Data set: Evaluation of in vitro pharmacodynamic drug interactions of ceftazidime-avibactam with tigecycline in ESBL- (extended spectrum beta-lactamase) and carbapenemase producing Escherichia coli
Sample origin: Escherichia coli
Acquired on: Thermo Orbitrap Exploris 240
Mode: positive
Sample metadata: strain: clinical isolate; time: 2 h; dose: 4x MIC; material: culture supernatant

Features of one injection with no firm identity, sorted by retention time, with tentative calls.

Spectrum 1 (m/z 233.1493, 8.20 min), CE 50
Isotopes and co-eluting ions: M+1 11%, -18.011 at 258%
187.1448 (5, C9H19N2O2+ (CH2O2 lost)), 132.1021 (14, C6H14NO2+ (C4H7NO2 lost)), 101.0709 (3), 86.0964 (70, C5H12N+ (C5H9NO4 lost)), 84.0444 (5, C4H6NO+ (C6H15NO3 lost)), 74.0600 (100, C3H8NO+ (C7H13NO3 lost)), 72.0809 (3), 69.0699 (7, C5H9+ (C5H12N2O4 lost)), 66.0663 (2), 58.0652 (7, C3H8N+ (C7H13NO4 lost)), 57.0334 (4), 56.0494 (22, C3H6N+ (C7H15NO4 lost))
ID: Likely formula C10H20N2O4 ([M+H]+, ion C10H21N2O4+). Likely class: Carboxylic acids and derivatives. Confidence 0.98.
Ranked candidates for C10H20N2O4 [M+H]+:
Threonylleucine, CC(C)CC(NC(=O)C(N)C(C)O)C(=O)O (30%)
Thr-Ile, CCC(C)C(NC(=O)C(N)C(C)O)C(=O)O (10%)
something else (60%)

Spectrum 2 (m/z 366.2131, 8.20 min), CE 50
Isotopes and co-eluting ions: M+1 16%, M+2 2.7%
269.1587 (7), 251.1478 (6), 235.1183 (11, C11H15N4O2+ (C6H13NO2 lost)), 234.1230 (5, C12H16N3O2+ (C5H12N2O2 lost)), 232.2646 (6), 223.1537 (5), 180.2195 (4), 174.1260 (5), 166.0599 (8), 156.0767 (27, C6H10N3O2+), 110.0711 (100, C5H8N3+), 95.0605 (4), 83.0604 (7, C4H7N2+), 70.0650 (63, C4H8N+), 69.0696 (6, C5H9+)
ID: Tentatively CCC(C)C(NC(=O)C(Cc1cnc[nH]1)NC(=O)C1CCCN1)C(=O)O or a related isomer (C17H27N5O4, [M+H]+). Confidence 0.51.
Ranked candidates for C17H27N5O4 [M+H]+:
CC(C)CC(NC(=O)C(Cc1cnc[nH]1)NC(=O)C1CCCN1)C(=O)O (29%)
CCC(C)C(NC(=O)C(Cc1cnc[nH]1)NC(=O)C1CCCN1)C(=O)O (14%)
something else (57%)

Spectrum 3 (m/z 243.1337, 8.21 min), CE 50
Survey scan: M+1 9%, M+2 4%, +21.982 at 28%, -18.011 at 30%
243.1359 (4, C11H19N2O4+ precursor), 197.1276 (11, C10H17N2O2+ (CH2O2 lost)), 184.9797 (100), 132.1021 (3), 126.0552 (9, C6H8NO2+ (C5H11NO2 lost)), 98.0963 (15, C6H12N+ (C5H7NO4 lost)), 98.0600 (45, C5H8NO+ (C6H11NO3 lost)), 86.0964 (23, C5H12N+ (C6H7NO4 lost)), 84.0807 (11, C5H10N+ (C6H9NO4 lost)), 84.0443 (20, C4H6NO+ (C7H13NO3 lost)), 70.0651 (17, C4H8N+ (C7H11NO4 lost)), 69.0699 (4), 62.9818 (7), 56.0493 (2)
ID: Likely formula C11H18N2O4 ([M+H]+, ion C11H19N2O4+). Likely class: Carboxylic acids and derivatives. Confidence 0.77.

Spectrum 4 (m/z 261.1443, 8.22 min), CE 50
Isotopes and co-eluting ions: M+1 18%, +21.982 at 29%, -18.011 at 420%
252.0872 (11), 235.7779 (12), 160.1129 (18), 148.0606 (19, C5H10NO4+ (C6H11NO lost)), 86.0962 (100, C5H12N+ (C6H9NO5 lost)), 85.0395 (11, C3H5N2O+ (C8H16O4 lost)), 82.9449 (24), 68.9361 (12)
ID: Tentatively Leu-Glu, CC(C)CC(N)C(=O)NC(CCC(=O)O)C(=O)O or a related isomer (C11H20N2O5, [M+H]+). Likely class: Carboxylic acids and derivatives. Confidence 0.52.

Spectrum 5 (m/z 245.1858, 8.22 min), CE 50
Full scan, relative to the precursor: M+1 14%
184.9797 (37), 181.0967 (3), 98.0971 (4), 98.0602 (9, C5H8NO+ (C7H17NO2 lost)), 86.0963 (100, C5H12N+ (C7H13NO3 lost)), 70.0651 (6, C4H8N+ (C8H17NO3 lost)), 69.0698 (9, C5H9+ (C7H16N2O3 lost)), 62.9817 (3)
ID: Tentatively H-Leu-Ile-OH, CCC(C)C(NC(=O)C(N)CC(C)C)C(=O)O or a related isomer (C12H24N2O3, [M+H]+). Confidence 0.55.

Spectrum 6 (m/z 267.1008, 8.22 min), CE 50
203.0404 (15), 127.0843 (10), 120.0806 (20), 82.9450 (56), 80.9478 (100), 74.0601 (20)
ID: Ion formula C9H19N2O5S+; adduct and structure open. This scan alone may not settle the call. Much of the strong signal is not assigned to this ion.

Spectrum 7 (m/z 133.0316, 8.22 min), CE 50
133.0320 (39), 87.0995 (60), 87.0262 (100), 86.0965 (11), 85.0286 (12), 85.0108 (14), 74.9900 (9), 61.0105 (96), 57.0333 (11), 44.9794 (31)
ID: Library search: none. Formula: undetermined. Neutral losses: CH2O2 to 87.0262. Small ions: 85.0286 C4H5O2+, 57.0333 C3H5O+. The spectrum may be mixed.

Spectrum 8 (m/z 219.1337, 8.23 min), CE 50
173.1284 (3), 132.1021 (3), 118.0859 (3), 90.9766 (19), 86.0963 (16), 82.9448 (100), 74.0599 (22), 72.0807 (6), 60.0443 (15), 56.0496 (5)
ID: Likely formula C9H18N2O4 ([M+H]+, ion C9H19N2O4+). Much of the strong signal is not assigned to this ion. The spectrum may be mixed.

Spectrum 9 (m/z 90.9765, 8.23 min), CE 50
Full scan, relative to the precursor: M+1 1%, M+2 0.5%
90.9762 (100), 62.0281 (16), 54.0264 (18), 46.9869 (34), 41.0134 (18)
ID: Likely inorganic or metal-containing ion. This scan alone may not settle the call. Confidence 0.78.

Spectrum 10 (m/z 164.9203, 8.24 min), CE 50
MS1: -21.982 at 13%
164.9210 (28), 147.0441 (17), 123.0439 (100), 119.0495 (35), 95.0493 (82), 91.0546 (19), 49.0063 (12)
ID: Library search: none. Formula: undetermined.

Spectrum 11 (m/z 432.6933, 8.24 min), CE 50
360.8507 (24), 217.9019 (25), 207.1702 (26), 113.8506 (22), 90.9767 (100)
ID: Likely inorganic or metal-containing ion. Confidence 0.65.

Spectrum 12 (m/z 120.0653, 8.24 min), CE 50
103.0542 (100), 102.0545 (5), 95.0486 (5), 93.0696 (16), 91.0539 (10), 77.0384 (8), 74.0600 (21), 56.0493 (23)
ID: Ion formula C4H10NO3+; adduct and structure open. The spectrum may be mixed.

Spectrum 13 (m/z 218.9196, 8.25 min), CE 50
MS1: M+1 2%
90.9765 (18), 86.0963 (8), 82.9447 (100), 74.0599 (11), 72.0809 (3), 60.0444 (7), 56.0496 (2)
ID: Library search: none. Formula: undetermined.

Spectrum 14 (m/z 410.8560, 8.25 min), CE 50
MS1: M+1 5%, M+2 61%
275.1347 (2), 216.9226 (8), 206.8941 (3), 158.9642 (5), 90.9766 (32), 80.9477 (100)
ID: Likely inorganic or metal-containing ion. Confidence 0.80.

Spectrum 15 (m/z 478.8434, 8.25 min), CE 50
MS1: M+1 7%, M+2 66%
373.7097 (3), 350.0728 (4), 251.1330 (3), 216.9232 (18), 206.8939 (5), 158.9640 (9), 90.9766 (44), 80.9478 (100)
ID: Likely inorganic or metal-containing ion. Confidence 0.80.

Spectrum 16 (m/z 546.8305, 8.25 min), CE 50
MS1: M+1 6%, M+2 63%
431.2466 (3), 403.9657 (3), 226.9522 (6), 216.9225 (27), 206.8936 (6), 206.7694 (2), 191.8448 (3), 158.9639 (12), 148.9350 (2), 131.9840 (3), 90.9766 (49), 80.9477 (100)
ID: Likely inorganic or metal-containing ion. Confidence 0.80.
